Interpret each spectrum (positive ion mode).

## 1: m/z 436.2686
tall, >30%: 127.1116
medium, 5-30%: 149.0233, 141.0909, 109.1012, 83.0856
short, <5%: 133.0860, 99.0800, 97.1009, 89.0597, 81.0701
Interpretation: Tentative formulas, best first: C24H38NO6+ 0.84. Assuming C24H38NO6+: fragments: 149.0233 C8H5O3+, 141.0909 C8H13O2+, 127.1116 C8H15O+, 109.1012 C8H13+. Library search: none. tR 6.4 min.

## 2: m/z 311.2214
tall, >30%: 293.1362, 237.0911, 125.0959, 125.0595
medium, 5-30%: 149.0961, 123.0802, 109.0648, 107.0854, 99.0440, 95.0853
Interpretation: Fragments: 125.0595 C7H9O2+, 109.0648 C7H9O+, 107.0854 C8H11+, 99.0440 C5H7O2+. A weak lead: FA 18:3;O2, C18H30O4, [M+H]+. tR 2.9 min.

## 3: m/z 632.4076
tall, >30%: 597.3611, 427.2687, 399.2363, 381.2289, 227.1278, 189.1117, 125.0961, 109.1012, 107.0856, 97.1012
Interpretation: Low-mass fragments fit 109.1012 C8H13+, 107.0856 C8H11+, 97.1012 C7H13+. Formula: undetermined. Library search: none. tR 6.4 min.

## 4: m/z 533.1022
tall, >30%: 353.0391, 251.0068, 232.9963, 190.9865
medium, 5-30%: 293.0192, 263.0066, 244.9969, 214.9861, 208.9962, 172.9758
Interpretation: Precursor loses C6H12O6 to 353.0391, C12H20O10 to 208.9962. Tentative formulas, best first: C15H27N4O13P2+ 0.13. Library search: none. tR 0.3 min.

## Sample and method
Study organism: Homo sapiens
Mass spectrometer: Q Exactive
Sample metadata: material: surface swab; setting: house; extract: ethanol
Data set: Homechem LCMS data
Tags: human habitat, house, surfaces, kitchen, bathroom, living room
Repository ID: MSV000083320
